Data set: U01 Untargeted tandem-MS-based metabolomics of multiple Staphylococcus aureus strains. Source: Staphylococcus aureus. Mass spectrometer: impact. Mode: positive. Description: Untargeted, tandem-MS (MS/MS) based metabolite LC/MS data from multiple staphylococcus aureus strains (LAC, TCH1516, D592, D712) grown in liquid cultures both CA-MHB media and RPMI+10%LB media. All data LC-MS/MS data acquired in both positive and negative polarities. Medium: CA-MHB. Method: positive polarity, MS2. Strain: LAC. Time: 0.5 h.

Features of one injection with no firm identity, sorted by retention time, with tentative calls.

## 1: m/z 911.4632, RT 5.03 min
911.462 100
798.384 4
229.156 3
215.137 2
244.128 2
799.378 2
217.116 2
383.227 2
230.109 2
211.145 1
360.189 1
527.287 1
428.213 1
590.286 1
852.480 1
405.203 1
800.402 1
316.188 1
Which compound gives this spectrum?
Likely formula C46H64N8O10 ([M+Na]+, ion C46H64N8NaO10+). Class: Carboxylic acids and derivatives. Another ion of the same compound would help confirm this. (p = 0.88)

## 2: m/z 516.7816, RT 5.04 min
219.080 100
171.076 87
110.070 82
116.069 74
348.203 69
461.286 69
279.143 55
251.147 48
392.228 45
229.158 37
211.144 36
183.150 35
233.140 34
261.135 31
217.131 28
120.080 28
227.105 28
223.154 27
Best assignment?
Fragments with one fitting formula: 120.080 C8H10N+, 116.069 C5H10NO2+. Possible markers: 120.080 (phenylalanine immonium).

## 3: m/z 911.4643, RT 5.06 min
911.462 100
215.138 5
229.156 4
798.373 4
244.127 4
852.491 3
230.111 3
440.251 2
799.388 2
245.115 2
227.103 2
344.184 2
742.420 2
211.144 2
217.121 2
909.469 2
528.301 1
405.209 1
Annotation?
Likely formula C46H64N8O10 ([M+Na]+, ion C46H64N8NaO10+). Class: Carboxylic acids and derivatives. Another ion of the same compound would help confirm this. (p = 0.89).
Annotated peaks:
911.462 = C46H64N8NaO10+ (precursor)
217.121 = C14H17O2+

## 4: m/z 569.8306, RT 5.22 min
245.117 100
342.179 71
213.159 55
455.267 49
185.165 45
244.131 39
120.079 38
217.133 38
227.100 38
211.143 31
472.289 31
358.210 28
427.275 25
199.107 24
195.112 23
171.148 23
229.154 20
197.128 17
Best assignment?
No annotation.

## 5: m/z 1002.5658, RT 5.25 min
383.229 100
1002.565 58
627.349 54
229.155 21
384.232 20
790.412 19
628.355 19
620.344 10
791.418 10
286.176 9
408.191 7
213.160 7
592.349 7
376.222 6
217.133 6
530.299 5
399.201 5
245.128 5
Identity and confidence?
Likely formula C52H75N9O11 ([M+H]+, ion C52H76N9O11+). (p = 0.88).
Annotated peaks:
1002.565 = C52H76N9O11+ (precursor)
245.128 = C14H17N2O2+
229.155 = C11H21N2O3+
217.133 = C13H17N2O+
213.160 = C11H21N2O2+

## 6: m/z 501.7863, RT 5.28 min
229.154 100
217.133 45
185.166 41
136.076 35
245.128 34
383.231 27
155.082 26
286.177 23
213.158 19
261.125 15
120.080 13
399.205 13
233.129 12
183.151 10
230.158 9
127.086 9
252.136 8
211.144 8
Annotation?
Fragments with one fitting formula: 136.076 C8H10NO+, 120.080 C8H10N+. Possible markers: 136.076 (tyrosine immonium).

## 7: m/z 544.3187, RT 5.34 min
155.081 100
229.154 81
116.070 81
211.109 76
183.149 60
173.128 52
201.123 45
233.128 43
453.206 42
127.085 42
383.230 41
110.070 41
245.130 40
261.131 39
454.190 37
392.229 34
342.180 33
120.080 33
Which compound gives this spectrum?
Fragments with one fitting formula: 120.080 C8H10N+, 116.070 C5H10NO2+. Possible markers: 120.080 (phenylalanine immonium).

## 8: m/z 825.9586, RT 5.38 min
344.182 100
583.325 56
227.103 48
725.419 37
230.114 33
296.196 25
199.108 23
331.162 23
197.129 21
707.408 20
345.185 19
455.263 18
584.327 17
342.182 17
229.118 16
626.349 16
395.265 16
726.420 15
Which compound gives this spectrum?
Unknown.

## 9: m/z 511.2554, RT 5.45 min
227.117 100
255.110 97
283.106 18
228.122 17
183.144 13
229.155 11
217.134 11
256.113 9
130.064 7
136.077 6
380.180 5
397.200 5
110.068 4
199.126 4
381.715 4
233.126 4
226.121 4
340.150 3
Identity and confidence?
Tentative composition C27H35N4O6+. (p = 0.63).
Annotated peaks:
380.180 = C18H26N3O6+
283.106 = C16H15N2O3+
255.110 = C15H15N2O2+
229.155 = C11H21N2O3+
227.117 = C14H15N2O+
130.064 = C9H8N+

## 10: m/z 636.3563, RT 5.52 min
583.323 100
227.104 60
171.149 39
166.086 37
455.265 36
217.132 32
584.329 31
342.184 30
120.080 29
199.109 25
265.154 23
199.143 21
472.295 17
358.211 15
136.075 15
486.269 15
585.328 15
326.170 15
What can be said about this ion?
Tentative composition C30H54NO13+. The call may need more than this one scan. (p = 0.59).
Annotated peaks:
486.269 = C24H40NO9+
342.184 = C24H24NO+
227.104 = C15H15O2+
199.109 = C14H15O+
166.086 = C9H12NO2+
136.075 = C8H10NO+
120.080 = C8H10N+

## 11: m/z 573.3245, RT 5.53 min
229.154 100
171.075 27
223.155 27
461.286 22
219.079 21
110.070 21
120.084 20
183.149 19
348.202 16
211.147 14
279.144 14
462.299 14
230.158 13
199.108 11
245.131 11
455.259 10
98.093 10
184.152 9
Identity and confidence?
Tentative composition C25H45N6O9+. (p = 0.51).
Annotated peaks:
245.131 = C19H17+
229.154 = C11H21N2O3+
223.155 = C11H19N4O+
219.079 = C16H11O+
211.147 = C16H19+
199.108 = C9H15N2O3+
183.149 = C10H19N2O+
171.075 = C7H11N2O3+
110.070 = C5H8N3+

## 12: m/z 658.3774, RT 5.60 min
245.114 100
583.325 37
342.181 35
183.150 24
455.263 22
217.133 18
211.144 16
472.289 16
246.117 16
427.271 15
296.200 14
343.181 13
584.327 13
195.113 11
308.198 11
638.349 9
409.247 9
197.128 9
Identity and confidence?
Not annotated.

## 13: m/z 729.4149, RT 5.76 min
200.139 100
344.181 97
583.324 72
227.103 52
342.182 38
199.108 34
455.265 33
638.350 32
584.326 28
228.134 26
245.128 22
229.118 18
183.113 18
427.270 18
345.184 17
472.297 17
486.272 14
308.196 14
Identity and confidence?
Mass differences fit C3H9NO2 to 638.350.

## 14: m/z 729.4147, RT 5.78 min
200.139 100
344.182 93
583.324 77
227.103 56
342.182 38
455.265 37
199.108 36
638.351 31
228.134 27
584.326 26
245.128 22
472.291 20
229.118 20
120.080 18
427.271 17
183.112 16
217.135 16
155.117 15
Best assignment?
Mass differences fit C3H9NO2 to 638.351.

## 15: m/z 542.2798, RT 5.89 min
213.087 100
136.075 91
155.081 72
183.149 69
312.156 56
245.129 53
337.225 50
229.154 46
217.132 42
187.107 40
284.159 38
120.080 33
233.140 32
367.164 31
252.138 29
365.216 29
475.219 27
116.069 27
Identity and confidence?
Fragments with one fitting formula: 120.080 C8H10N+, 116.069 C5H10NO2+. Possible markers: 120.080 (phenylalanine immonium). Candidate ion formulas, none certain: C31H41KN3O3+ (score 0.41, explains 100%).

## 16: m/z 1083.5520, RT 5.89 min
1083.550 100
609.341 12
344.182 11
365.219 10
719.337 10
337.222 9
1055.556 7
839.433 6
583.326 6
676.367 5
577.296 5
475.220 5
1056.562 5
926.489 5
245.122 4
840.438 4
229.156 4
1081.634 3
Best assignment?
Mass differences fit CO to 1055.556.

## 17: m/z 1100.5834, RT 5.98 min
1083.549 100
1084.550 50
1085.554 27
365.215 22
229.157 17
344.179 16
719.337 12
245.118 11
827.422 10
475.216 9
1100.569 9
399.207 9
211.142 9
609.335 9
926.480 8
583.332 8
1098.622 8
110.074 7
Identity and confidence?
Mass differences fit NH3 to 1083.549.

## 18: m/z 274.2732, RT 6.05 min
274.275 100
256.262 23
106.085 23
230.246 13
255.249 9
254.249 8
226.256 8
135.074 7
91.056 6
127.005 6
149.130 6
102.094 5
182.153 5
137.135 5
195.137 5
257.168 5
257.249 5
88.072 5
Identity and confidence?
Mass differences fit H2O to 256.262. Candidate ion formulas, none certain: C16H36NO2+ (score 0.69, explains 29%). The first would be C16H35NO2 as [M+H]+. Under C16H36NO2+: assigned ions: 256.262 C16H34NO+, 230.246 C14H32NO+, 149.130 C11H17+, 106.085 C4H12NO2+.

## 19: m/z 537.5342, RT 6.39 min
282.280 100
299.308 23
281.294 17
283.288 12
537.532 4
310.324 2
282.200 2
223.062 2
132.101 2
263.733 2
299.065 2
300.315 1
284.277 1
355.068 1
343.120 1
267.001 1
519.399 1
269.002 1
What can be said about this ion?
[M+H]+ of C34H68N2O2; a weak lead is N-[2-(hexadecanoylamino)ethyl]hexadecanamide, CCCCCCCCCCCCCCCC(=O)NCCNC(=O)CCCCCCCCCCCCCCC or something close to it. Class: Fatty Acyls. A better scan would help confirm this. (p = 0.59).
Ranked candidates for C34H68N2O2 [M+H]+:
N-[2-(hexadecanoylamino)ethyl]hexadecanamide, CCCCCCCCCCCCCCCC(=O)NCCNC(=O)CCCCCCCCCCCCCCC 0.59
none of these 0.41
Annotated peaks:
537.532 = C34H69N2O2+ (precursor)
282.280 = C18H36NO+
281.294 = C18H37N2+

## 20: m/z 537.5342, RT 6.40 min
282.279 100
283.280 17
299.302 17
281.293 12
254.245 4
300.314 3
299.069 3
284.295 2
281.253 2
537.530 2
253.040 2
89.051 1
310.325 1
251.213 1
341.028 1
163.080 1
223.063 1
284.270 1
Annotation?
[M+H]+ of C34H68N2O2; a weak lead is N-[2-(hexadecanoylamino)ethyl]hexadecanamide, CCCCCCCCCCCCCCCC(=O)NCCNC(=O)CCCCCCCCCCCCCCC or something close to it. Class: Fatty Acyls. (p = 0.67).
Ranked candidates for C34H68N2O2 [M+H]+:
N-[2-(hexadecanoylamino)ethyl]hexadecanamide, CCCCCCCCCCCCCCCC(=O)NCCNC(=O)CCCCCCCCCCCCCCC 0.67
none of these 0.33
Annotated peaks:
537.530 = C34H69N2O2+ (precursor)
299.302 = C18H39N2O+
282.279 = C18H36NO+
281.293 = C18H37N2+
254.245 = C16H32NO+

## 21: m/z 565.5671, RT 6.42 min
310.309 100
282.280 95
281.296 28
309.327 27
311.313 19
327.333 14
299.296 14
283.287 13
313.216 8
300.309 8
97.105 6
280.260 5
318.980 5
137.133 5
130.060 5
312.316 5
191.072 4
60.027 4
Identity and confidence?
[M+H]+ of C36H72N2O2; probably N-[2-(hexadecanoylamino)ethyl]octadecanamide, CCCCCCCCCCCCCCCCCC(=O)NCCNC(=O)CCCCCCCCCCCCCCC or a near isomer. (p = 0.72).
Ranked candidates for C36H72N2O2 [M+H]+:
N-[2-(hexadecanoylamino)ethyl]octadecanamide, CCCCCCCCCCCCCCCCCC(=O)NCCNC(=O)CCCCCCCCCCCCCCC 0.72
none of these 0.28
Annotated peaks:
327.333 = C20H43N2O+
310.309 = C20H40NO+
309.327 = C20H41N2+
282.280 = C18H36NO+
280.260 = C18H34NO+

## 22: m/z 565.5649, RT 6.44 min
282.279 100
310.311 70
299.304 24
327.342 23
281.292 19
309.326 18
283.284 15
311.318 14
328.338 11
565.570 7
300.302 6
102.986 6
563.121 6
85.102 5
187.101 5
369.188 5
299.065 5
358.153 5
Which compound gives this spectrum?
[M+H]+ of C36H72N2O2; probably N-[2-(hexadecanoylamino)ethyl]octadecanamide, CCCCCCCCCCCCCCCCCC(=O)NCCNC(=O)CCCCCCCCCCCCCCC or a near isomer. (p = 0.71).
Ranked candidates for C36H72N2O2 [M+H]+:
N-[2-(hexadecanoylamino)ethyl]octadecanamide, CCCCCCCCCCCCCCCCCC(=O)NCCNC(=O)CCCCCCCCCCCCCCC 0.71
none of these 0.29
Annotated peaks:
565.570 = C36H73N2O2+ (precursor)
310.311 = C20H40NO+
309.326 = C20H41N2+
299.304 = C18H39N2O+
282.279 = C18H36NO+
281.292 = C18H37N2+

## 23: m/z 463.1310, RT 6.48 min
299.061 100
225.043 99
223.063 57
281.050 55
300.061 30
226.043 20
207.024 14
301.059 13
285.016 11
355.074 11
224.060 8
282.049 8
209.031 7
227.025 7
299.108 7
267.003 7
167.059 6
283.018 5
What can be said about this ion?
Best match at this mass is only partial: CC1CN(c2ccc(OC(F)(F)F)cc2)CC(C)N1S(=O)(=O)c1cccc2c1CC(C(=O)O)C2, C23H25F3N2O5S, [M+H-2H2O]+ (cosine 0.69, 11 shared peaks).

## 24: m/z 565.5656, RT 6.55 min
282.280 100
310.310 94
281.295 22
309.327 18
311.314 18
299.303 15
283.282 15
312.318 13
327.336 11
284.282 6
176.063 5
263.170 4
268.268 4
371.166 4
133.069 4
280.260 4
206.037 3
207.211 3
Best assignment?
[M+H]+ of C36H72N2O2; probably N-[2-(hexadecanoylamino)ethyl]octadecanamide, CCCCCCCCCCCCCCCCCC(=O)NCCNC(=O)CCCCCCCCCCCCCCC or a near isomer. Class: Fatty Acyls. (p = 0.73).
Ranked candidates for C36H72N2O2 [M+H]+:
N-[2-(hexadecanoylamino)ethyl]octadecanamide, CCCCCCCCCCCCCCCCCC(=O)NCCNC(=O)CCCCCCCCCCCCCCC 0.73
none of these 0.27
Annotated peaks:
327.336 = C20H43N2O+
310.310 = C20H40NO+
309.327 = C20H41N2+
299.303 = C18H39N2O+
282.280 = C18H36NO+
281.295 = C18H37N2+

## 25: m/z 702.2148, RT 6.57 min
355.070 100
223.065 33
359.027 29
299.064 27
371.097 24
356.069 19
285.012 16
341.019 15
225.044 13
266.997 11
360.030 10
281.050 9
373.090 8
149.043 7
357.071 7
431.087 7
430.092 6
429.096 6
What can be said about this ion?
Reads as siloxane background ion. (p = 0.95)
